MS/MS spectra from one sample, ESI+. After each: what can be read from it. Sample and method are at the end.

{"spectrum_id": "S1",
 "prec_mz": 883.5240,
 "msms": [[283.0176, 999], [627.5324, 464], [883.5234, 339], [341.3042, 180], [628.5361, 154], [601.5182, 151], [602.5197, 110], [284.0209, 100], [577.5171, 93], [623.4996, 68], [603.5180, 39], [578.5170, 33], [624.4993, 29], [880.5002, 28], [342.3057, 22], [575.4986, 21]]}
C45H81NaO13P+; most likely C45H81O13P as [M+Na]+. No structure assigned. Confidence 0.88. RT = 9.0 min

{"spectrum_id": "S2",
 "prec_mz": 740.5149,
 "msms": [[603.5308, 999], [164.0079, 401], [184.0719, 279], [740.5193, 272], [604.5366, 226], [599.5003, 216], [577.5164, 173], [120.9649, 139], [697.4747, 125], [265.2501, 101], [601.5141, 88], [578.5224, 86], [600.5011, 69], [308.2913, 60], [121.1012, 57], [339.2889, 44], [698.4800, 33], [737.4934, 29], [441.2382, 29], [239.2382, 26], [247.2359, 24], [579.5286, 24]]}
Neutral losses: C2H8NO4P to 599.5003. Best ion formula, uncertain: C41H75NO8P+. Likely class: Glycerophospholipids. A better scan would help confirm this. Confidence 0.88. RT = 10.7 min

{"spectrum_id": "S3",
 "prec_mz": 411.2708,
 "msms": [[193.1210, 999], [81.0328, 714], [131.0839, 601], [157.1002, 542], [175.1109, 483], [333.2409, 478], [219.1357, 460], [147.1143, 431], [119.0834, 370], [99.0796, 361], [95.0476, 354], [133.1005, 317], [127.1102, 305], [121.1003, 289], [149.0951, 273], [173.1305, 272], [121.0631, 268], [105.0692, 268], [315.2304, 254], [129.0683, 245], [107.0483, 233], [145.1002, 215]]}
Best ion formula, uncertain: C23H39O6+. Confidence 0.90. RT = 6.9 min

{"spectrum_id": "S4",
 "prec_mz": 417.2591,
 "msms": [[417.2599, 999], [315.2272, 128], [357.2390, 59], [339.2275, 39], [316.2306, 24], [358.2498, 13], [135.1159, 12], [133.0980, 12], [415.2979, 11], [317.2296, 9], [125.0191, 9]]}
Neutral losses: C2H4O2 to 357.2390. C23H38NaO5+; most likely C23H38O5 as [M+Na]+. No structure assigned. A better scan would help confirm this. Confidence 0.89. RT = 7.5 min

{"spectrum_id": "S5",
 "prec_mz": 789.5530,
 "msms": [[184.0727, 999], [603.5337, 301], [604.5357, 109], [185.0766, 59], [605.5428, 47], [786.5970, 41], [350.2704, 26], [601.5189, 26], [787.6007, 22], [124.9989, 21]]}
Tentatively the lipid PS 36:2 (C42H78NO10P, [M+H]+). What was isolated is the M+1 isotope of that ion. Confidence 0.52. RT = 9.9 min

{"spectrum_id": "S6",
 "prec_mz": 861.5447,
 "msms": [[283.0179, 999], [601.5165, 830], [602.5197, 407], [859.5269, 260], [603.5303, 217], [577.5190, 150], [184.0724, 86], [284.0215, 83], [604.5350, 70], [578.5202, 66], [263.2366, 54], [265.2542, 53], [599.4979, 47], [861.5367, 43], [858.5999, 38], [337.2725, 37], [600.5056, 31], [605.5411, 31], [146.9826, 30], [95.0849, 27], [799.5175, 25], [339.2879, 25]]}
Assigned ions: 577.5190 C37H69O4+, 265.2542 C18H33O+, 263.2366 C18H31O+. C45H82O13P+; most likely C45H81O13P as [M+H]+. No structure assigned. Confidence 0.81. RT = 9.9 min

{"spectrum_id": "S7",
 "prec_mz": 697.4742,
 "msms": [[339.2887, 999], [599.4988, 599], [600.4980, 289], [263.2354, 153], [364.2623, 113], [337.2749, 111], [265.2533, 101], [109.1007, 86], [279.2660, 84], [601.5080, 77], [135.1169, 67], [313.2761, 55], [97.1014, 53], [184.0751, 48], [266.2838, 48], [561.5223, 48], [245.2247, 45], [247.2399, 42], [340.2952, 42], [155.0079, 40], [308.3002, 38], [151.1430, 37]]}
Neutral losses: H3PO4 to 599.4988. C39H70O8P+; most likely C39H69O8P as [M+H]+. No structure assigned. Likely class: Glycerophospholipids. Confidence 0.83. RT = 9.5 min

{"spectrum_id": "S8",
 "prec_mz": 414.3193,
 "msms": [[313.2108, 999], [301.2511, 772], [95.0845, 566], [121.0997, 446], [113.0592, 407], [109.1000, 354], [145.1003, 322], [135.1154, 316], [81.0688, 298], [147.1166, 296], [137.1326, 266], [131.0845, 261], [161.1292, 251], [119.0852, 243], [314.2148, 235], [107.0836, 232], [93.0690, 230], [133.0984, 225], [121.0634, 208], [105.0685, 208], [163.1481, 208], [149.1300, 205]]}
C23H44NO5+; most likely C23H40O5 as [M+NH4]+. No structure assigned. Confidence 0.93. RT = 7.2 min

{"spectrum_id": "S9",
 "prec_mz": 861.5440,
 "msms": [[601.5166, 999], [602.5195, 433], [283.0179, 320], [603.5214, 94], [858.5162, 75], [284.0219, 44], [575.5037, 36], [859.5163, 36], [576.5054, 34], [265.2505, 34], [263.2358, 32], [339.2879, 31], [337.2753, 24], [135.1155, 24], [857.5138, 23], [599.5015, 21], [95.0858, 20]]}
C45H82O13P+; most likely C45H81O13P as [M+H]+. No structure assigned. Confidence 0.84. RT = 8.8 min

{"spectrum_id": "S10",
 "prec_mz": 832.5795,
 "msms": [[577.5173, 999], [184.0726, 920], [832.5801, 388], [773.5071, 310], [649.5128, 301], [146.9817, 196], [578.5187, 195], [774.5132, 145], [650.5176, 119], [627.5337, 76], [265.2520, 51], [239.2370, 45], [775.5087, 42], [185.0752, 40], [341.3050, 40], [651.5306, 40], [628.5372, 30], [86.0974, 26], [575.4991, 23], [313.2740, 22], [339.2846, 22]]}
Neutral losses: C3H9N to 773.5071. Main product ions: 773.5071 C43H75NaO8P+, 239.2370 C16H31O+, 146.9817 C2H5NaO4P+. Best ion formula, uncertain: C46H84NNaO8P+. Confidence 0.61. RT = 10.1 min

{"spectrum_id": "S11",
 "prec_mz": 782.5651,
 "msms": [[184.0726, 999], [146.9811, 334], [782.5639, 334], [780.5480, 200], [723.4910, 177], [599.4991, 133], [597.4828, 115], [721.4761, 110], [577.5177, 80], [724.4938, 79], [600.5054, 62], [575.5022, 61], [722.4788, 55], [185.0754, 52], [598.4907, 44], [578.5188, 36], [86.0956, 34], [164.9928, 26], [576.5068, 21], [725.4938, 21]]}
Neutral losses: C3H9N to 723.4910. Main product ions: 723.4910 C41H72O8P+, 577.5177 C37H69O4+, 575.5022 C37H67O4+, 184.0726 C5H15NO4P+. Best ion formula, uncertain: C44H81NO8P+. Confidence 0.70. RT = 10.1 min

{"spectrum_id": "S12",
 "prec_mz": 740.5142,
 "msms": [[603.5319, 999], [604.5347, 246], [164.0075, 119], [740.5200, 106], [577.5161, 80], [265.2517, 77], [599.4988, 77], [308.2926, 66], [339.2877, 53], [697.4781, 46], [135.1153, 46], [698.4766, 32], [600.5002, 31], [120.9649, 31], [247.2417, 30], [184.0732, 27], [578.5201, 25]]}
Best ion formula, uncertain: C41H75NO8P+. A better scan would help confirm this. Confidence 0.81. RT = 11.3 min

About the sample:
Source given for the study: food metagenome
Acquired on: maXis
Material: food
Extract: ethanol-water
Method: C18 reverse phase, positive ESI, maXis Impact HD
Study: GFOP - Food - Plate1-26;28
MassIVE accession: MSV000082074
